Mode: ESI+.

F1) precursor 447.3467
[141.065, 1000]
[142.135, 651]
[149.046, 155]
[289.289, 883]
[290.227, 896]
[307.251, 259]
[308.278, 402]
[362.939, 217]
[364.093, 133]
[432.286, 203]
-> Tentative composition C28H47O4+. Some main peaks are unassigned, so the spectrum may be mixed. tR 7.9 min.

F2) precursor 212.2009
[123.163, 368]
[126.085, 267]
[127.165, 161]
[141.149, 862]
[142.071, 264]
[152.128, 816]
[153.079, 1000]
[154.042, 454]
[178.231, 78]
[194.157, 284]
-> Tentative composition C13H26NO+. Some main peaks are unassigned, so the spectrum may be mixed. tR 20.1 min.

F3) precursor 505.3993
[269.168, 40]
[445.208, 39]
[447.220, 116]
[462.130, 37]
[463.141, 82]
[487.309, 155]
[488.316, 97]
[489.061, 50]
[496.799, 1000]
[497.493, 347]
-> Tentative composition C30H53N2O4+. This scan alone may not settle the call. Some main peaks are unassigned, so the spectrum may be mixed. tR 27.7 min.

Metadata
MS platform: LTQ Velos ETD
Method: LC-MS/MS lipidomics, positive mode
Run type: blank
Dataset: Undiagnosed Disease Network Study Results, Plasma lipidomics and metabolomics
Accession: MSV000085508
